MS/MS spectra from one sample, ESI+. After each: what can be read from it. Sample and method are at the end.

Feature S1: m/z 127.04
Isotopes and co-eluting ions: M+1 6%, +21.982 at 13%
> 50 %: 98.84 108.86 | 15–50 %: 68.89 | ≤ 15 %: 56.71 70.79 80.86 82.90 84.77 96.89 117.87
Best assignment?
Tentative composition C6H7O3+. This spectrum alone may not be enough to confirm it. Eluted at 302 s. Collision energy 35.

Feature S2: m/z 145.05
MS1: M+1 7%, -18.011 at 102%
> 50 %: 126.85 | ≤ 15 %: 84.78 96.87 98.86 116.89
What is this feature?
Tentative composition C6H9O4+. This spectrum alone may not be enough to confirm it. Eluted at 304 s. Collision energy 35.

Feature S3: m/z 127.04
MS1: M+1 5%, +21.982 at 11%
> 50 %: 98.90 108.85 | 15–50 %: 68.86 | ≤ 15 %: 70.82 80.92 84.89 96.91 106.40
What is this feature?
Tentative composition C6H7O3+. This spectrum alone may not be enough to confirm it. Eluted at 304 s. Collision energy 35.

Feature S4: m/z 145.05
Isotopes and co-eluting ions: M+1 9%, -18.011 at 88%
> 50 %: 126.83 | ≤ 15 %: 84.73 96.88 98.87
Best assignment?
Tentative composition C6H9O4+. This spectrum alone may not be enough to confirm it. Eluted at 306 s. Collision energy 35.

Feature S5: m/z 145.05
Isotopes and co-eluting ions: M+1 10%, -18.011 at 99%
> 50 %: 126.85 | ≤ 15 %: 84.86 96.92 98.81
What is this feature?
Tentative composition C6H9O4+. This spectrum alone may not be enough to confirm it. Eluted at 307 s. Collision energy 35.

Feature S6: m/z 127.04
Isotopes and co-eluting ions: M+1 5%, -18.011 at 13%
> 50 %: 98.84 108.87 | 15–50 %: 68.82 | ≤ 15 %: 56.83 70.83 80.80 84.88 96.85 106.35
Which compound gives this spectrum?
Tentative composition C6H7O3+. This spectrum alone may not be enough to confirm it. Eluted at 308 s. Collision energy 35.

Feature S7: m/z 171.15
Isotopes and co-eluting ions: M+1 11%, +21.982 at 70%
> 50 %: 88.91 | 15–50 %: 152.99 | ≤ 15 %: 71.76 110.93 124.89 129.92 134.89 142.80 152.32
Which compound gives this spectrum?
Tentative composition C9H19N2O+. This spectrum alone may not be enough to confirm it. Eluted at 308 s. Collision energy 35.

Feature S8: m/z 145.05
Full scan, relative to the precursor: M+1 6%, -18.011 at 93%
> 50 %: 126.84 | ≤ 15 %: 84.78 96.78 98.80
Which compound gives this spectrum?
Tentative composition C6H9O4+. This spectrum alone may not be enough to confirm it. Eluted at 310 s. Collision energy 35.

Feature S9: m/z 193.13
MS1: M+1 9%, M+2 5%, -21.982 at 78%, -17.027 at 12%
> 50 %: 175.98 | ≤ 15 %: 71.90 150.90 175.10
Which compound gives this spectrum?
Tentative composition C11H17N2O+. This spectrum alone may not be enough to confirm it. Eluted at 311 s. Collision energy 35.

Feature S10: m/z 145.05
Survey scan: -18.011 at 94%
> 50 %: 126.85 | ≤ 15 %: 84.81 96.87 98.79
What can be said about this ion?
Tentative composition C6H9O4+. This spectrum alone may not be enough to confirm it. Eluted at 311 s. Collision energy 35.

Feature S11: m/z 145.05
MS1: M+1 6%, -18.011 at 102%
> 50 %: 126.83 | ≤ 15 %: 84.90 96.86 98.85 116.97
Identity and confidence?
Tentative composition C6H9O4+. This spectrum alone may not be enough to confirm it. Eluted at 314 s. Collision energy 35.

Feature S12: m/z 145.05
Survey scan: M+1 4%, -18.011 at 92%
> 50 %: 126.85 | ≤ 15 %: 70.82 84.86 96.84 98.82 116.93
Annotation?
Tentative composition C6H9O4+. This spectrum alone may not be enough to confirm it. Eluted at 315 s. Collision energy 35.

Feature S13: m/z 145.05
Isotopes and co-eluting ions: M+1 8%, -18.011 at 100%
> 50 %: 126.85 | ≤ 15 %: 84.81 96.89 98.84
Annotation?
Tentative composition C6H9O4+. This spectrum alone may not be enough to confirm it. Eluted at 317 s. Collision energy 35.

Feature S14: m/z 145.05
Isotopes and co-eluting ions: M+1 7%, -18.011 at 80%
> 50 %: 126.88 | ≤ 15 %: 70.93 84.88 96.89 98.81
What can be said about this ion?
Tentative composition C6H9O4+. This spectrum alone may not be enough to confirm it. Eluted at 319 s. Collision energy 35.

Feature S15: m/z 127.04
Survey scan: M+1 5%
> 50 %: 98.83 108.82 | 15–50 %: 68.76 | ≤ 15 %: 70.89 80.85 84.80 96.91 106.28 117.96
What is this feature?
Tentative composition C6H7O3+. This spectrum alone may not be enough to confirm it. Eluted at 322 s. Collision energy 35.

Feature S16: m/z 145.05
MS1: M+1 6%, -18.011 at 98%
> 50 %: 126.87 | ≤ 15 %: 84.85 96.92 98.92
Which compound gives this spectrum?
Tentative composition C6H9O4+. This spectrum alone may not be enough to confirm it. Eluted at 322 s. Collision energy 35.

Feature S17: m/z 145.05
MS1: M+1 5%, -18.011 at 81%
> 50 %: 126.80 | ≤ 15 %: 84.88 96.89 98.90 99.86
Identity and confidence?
Tentative composition C6H9O4+. This spectrum alone may not be enough to confirm it. Eluted at 324 s. Collision energy 35.

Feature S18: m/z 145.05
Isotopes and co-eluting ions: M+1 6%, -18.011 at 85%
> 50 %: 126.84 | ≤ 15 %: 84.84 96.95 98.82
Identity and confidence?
Tentative composition C6H9O4+. This spectrum alone may not be enough to confirm it. Eluted at 326 s. Collision energy 35.

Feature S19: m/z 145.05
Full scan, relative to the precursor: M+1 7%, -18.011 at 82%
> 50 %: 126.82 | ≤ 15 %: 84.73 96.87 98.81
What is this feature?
Tentative composition C6H9O4+. This spectrum alone may not be enough to confirm it. Eluted at 328 s. Collision energy 35.

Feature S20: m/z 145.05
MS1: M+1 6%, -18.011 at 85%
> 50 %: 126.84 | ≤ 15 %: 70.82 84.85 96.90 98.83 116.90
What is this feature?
Tentative composition C6H9O4+. This spectrum alone may not be enough to confirm it. Eluted at 329 s. Collision energy 35.

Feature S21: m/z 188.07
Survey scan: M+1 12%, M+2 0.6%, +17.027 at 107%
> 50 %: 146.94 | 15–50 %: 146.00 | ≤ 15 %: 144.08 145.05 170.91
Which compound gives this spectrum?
Tentative composition C11H10NO2+. This spectrum alone may not be enough to confirm it. Eluted at 343 s. Collision energy 35.

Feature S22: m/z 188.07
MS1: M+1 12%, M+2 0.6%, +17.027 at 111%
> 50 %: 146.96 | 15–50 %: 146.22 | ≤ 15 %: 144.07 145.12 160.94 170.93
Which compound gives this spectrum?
Tentative composition C11H10NO2+. This spectrum alone may not be enough to confirm it. Eluted at 344 s. Collision energy 35.

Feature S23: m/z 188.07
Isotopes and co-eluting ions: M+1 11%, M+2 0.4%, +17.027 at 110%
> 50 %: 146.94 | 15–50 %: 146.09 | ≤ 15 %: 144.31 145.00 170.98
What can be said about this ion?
Tentative composition C11H10NO2+. This spectrum alone may not be enough to confirm it. Eluted at 346 s. Collision energy 35.

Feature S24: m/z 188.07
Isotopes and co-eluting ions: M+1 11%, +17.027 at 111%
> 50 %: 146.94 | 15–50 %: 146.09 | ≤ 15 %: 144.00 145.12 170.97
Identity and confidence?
Tentative composition C11H10NO2+. This spectrum alone may not be enough to confirm it. Eluted at 348 s. Collision energy 35.

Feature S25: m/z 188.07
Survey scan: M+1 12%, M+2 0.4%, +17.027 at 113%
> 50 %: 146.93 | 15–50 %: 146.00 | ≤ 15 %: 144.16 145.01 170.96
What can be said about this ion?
Tentative composition C11H10NO2+. This spectrum alone may not be enough to confirm it. Eluted at 349 s. Collision energy 35.

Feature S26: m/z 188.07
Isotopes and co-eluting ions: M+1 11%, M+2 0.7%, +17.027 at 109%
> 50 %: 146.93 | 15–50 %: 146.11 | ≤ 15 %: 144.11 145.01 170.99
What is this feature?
Tentative composition C11H10NO2+. This spectrum alone may not be enough to confirm it. Eluted at 350 s. Collision energy 35.

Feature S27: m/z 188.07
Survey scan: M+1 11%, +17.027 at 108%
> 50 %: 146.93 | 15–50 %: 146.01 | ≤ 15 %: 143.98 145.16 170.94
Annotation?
Tentative composition C11H10NO2+. This spectrum alone may not be enough to confirm it. Eluted at 353 s. Collision energy 35.

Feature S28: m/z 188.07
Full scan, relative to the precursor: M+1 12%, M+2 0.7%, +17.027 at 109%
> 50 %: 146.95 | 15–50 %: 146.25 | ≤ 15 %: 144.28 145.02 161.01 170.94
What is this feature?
Tentative composition C11H10NO2+. This spectrum alone may not be enough to confirm it. Eluted at 355 s. Collision energy 35.

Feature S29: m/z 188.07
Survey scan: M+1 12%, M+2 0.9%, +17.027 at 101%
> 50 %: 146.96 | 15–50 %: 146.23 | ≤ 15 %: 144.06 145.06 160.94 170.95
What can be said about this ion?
Tentative composition C11H10NO2+. This spectrum alone may not be enough to confirm it. Eluted at 359 s. Collision energy 35.

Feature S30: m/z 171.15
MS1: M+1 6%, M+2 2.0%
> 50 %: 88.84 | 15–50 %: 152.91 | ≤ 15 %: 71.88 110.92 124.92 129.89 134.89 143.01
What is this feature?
Tentative composition C9H19N2O+. This spectrum alone may not be enough to confirm it. Eluted at 388 s. Collision energy 35.

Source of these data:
Species named by the depositors: Solanum lycopersicum
Mass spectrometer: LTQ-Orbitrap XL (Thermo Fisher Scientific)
Run details: isolate: KTP001; organism: Solanum lycopersicum; tissue: fruit; dev stage: stage 2 fruit
Dataset: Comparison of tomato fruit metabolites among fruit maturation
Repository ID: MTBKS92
